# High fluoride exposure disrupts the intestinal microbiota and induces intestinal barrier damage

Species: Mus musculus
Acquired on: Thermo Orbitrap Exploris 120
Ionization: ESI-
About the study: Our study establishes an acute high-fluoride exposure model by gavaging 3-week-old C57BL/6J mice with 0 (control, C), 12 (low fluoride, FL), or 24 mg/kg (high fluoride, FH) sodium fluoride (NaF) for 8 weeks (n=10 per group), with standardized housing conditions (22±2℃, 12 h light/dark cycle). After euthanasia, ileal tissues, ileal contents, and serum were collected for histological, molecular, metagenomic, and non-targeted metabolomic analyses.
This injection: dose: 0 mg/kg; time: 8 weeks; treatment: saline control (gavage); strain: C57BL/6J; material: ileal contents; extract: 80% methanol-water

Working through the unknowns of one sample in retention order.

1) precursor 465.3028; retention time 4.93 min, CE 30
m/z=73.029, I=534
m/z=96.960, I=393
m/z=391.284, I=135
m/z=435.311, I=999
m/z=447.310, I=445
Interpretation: Composition C27H45O4S-; not identified further. A better scan would help confirm this. The spectrum may be mixed.

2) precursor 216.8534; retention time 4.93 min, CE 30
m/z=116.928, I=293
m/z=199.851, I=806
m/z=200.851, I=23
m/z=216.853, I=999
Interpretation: Reads as inorganic or metal-containing ion.

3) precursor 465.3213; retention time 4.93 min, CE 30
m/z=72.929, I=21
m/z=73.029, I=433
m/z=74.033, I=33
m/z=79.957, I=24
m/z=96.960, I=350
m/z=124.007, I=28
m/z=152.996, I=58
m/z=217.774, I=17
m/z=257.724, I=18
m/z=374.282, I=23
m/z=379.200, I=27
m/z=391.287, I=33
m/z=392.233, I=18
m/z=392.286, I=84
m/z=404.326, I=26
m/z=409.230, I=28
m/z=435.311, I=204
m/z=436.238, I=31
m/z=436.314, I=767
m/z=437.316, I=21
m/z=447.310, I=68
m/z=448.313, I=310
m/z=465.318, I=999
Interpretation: Mass differences fit CH2O to 435.311. No confident formula. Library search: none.
